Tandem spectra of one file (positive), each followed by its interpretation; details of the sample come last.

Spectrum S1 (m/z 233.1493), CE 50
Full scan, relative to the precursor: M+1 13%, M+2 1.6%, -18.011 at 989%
56.049:22[C3H6N+] 57.033:5[C3H5O+] 58.065:5[C3H8N+] 74.060:100[C3H8NO+] 84.044:4 86.096:34[C5H12N+] 132.102:10[C6H14NO2+] 187.144:4[C9H19N2O2+ loss of CH2O2]
Identity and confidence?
C10H21N2O4+; most likely C10H20N2O4 as [M+H]+. No structure assigned. Likely class: Carboxylic acids and derivatives. Observed at 6.1 min.
Candidates for C10H20N2O4 [M+H]+, with the chance of each: 0.30 Threonylleucine, CC(C)CC(NC(=O)C(N)C(C)O)C(=O)O; 0.10 Thr-Ile, CCC(C)C(NC(=O)C(N)C(C)O)C(=O)O; 0.60 something else

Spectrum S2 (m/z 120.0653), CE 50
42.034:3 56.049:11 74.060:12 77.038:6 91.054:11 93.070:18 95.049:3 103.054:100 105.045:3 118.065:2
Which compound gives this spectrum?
The ion is C4H10NO3+. The spectrum may be mixed. Observed at 6.1 min.

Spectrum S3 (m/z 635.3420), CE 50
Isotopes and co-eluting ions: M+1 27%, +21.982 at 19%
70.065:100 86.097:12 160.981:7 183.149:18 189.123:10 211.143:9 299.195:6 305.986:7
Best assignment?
Low-mass fragments fit 86.097 C5H12N+, 70.065 C4H8N+. Formula: undetermined. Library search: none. Observed at 6.2 min.

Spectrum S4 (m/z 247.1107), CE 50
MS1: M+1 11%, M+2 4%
70.065:100[C4H8N+]
What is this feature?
Tentatively Methionylproline, CSCCC(N)C(=O)N1CCCC1C(=O)O or a related isomer (C10H18N2O3S, [M+H]+). A better scan would help confirm this. Observed at 6.1 min.
Candidates for C10H18N2O3S [M+H]+, with the chance of each: 0.68 Methionylproline, CSCCC(N)C(=O)N1CCCC1C(=O)O; 0.04 Prolyl-Methionine, CSCCC(NC(=O)C1CCCN1)C(=O)O; 0.28 something else

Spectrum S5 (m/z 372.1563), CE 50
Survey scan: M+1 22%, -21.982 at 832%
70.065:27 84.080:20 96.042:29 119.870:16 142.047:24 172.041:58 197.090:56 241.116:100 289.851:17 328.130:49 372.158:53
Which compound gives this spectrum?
Low-mass fragments fit 84.080 C5H10N+, 70.065 C4H8N+. Formula: undetermined. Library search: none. Observed at 6.2 min.

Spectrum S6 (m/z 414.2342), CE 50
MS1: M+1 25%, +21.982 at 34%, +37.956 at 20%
56.007:3 70.065:100[C4H8N+] 72.081:20[C4H10N+] 86.096:4[C5H12N+] 110.071:3 127.087:29[C6H11N2O+] 143.118:11[C7H15N2O+] 155.081:17[C7H11N2O2+] 171.112:3 183.150:3 187.107:13[C8H15N2O3+] 244.130:10[C10H18N3O4+]
What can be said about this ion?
Tentatively CC(N)C(=O)NC(C(=O)NCC(=O)N1CCCC1C(=O)NC(C)C(=O)O)C(C)C or a related isomer (C18H31N5O6, [M+H]+). Likely class: Polypeptides. Observed at 6.2 min.
Candidates for C18H31N5O6 [M+H]+, with the chance of each: 0.39 CC(N)C(=O)NC(C(=O)NCC(=O)N1CCCC1C(=O)NC(C)C(=O)O)C(C)C; 0.03 CC(NC(=O)C1CCCN1C(=O)CNC(=O)C(C)NC(=O)C(N)C(C)C)C(=O)O (in silico); 0.58 something else

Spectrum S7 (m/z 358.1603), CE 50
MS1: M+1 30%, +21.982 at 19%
69.070:8[C5H9+] 70.065:100[C4H8N+] 72.081:7[C4H10N+] 84.044:28[C4H6NO+] 85.040:28[C3H5N2O+] 86.096:23[C5H12N+] 95.935:4 96.081:8[C6H10N+] 102.055:17[C4H8NO2+] 113.108:17[C6H13N2+] 130.050:9[C5H8NO3+] 139.050:7[C6H7N2O2+] 141.102:50[C7H13N2O+] 148.061:13[C5H10NO4+] 183.149:16[C10H19N2O+] 187.106:6 211.107:34[C10H15N2O3+]
Identity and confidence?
Best ion formula, uncertain: C15H24N3O7+. Observed at 6.1 min.

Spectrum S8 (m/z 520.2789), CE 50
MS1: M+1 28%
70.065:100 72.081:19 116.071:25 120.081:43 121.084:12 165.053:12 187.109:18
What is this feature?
Low-mass fragments fit 120.081 C8H10N+, 116.071 C5H10NO2+, 72.081 C4H10N+, 70.065 C4H8N+. Formula: undetermined. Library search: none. Observed at 6.1 min.

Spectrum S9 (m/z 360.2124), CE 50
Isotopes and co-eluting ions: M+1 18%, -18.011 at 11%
55.054:5[C4H7+] 56.050:3 69.070:10[C5H9+] 70.065:2 72.081:71[C4H10N+] 84.044:23[C4H6NO+] 86.096:100[C5H12N+] 91.054:3 102.055:11[C4H8NO2+] 118.086:3 129.066:3 130.050:2 132.102:5[C6H14NO2+] 148.061:5[C5H10NO4+] 170.118:2 183.113:9[C9H15N2O2+] 185.165:13[C10H21N2O+] 197.128:7[C10H17N2O2+] 201.123:8[C9H17N2O3+] 215.139:10[C10H19N2O3+] 247.128:3
Best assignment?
Tentatively Glu-Val-Leu, CC(C)CC(NC(=O)C(NC(=O)C(N)CCC(=O)O)C(C)C)C(=O)O or a related isomer (C16H29N3O6, [M+H]+). Observed at 6.1 min.
Candidates for C16H29N3O6 [M+H]+, with the chance of each: 0.30 Glu-Val-Ile, CCC(C)C(NC(=O)C(NC(=O)C(N)CCC(=O)O)C(C)C)C(=O)O; 0.10 Glu-Val-Leu, CC(C)CC(NC(=O)C(NC(=O)C(N)CCC(=O)O)C(C)C)C(=O)O; 0.60 something else

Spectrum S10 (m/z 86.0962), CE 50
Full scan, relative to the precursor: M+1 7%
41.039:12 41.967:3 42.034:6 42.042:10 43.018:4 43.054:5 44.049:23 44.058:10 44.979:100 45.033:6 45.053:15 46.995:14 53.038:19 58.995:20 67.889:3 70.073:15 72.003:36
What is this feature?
The ion is C5H12N+. Possibly formed in the source. Some main peaks are unassigned, so the spectrum may be mixed. Observed at 6.1 min.

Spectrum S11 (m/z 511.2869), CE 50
62.073:2 70.065:100[C4H8N+] 86.096:8[C5H12N+] 114.907:3 127.086:40[C6H11N2O+] 138.159:2 155.081:24[C7H11N2O2+] 183.150:4 187.107:11[C8H15N2O3+] 191.840:3 244.129:5[C10H18N3O4+] 336.172:5 382.179:11 479.251:2
Best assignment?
C23H39N6O7+; most likely C23H38N6O7 as [M+H]+. No structure assigned. The spectrum may be mixed. Observed at 6.2 min.

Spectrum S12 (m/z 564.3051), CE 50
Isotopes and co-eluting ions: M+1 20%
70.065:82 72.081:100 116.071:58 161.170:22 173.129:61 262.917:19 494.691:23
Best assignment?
Low-mass fragments fit 116.071 C5H10NO2+, 72.081 C4H10N+, 70.065 C4H8N+. Formula: undetermined. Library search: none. Observed at 6.1 min.

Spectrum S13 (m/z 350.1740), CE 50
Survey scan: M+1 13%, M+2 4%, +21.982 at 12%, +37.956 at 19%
55.054:7[C4H7+] 56.049:20[C3H6N+] 58.065:6[C3H8N+] 70.065:3 72.081:73[C4H10N+] 74.060:39[C3H8NO+] 84.044:10[C4H6NO+] 96.081:3 101.071:26[C4H9N2O+] 104.053:6[C4H10NS+] 110.096:8[C7H12N+] 112.076:3 112.112:3 128.107:20[C7H14NO+] 129.102:6[C6H13N2O+] 133.032:5[C5H9O2S+] 150.058:7[C5H12NO2S+] 173.128:100[C8H17N2O2+] 201.124:4
Best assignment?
Tentatively Thr-Val-Met, CSCCC(NC(=O)C(NC(=O)C(N)C(C)O)C(C)C)C(=O)O or a related isomer (C14H27N3O5S, [M+H]+). Observed at 6.1 min.
Candidates for C14H27N3O5S [M+H]+, with the chance of each: 0.68 Thr-Val-Met, CSCCC(NC(=O)C(NC(=O)C(N)C(C)O)C(C)C)C(=O)O; 0.05 Val-Thr-Met, CSCCC(NC(=O)C(NC(=O)C(N)C(C)C)C(C)O)C(=O)O; 0.27 something else

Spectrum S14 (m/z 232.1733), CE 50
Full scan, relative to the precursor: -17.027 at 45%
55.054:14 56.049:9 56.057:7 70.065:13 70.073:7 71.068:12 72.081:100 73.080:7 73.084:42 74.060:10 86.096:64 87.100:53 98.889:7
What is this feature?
Tentatively ValylIsoleucine, CCC(C)C(NC(=O)C(N)C(C)C)C(=O)O or a related isomer (C11H22N2O3, [M+H]+). What was isolated is the M+1 isotope of that ion. Observed at 6.1 min.

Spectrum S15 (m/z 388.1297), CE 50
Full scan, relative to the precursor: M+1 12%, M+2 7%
52.027:35 70.065:100[C4H8N+] 84.081:61[C5H10N+] 253.882:38
Which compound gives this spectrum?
Tentatively Thr-Val-Met, CSCCC(NC(=O)C(NC(=O)C(N)C(C)O)C(C)C)C(=O)O or a related isomer (C14H27N3O5S, [M+K]+). Likely class: Carboxylic acids and derivatives. This ion alone may not settle the call. Observed at 6.1 min.

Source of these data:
Instrument: Thermo Orbitrap Exploris 240
Run type: pooled QC
Sample: material: Bacterial cells
Study: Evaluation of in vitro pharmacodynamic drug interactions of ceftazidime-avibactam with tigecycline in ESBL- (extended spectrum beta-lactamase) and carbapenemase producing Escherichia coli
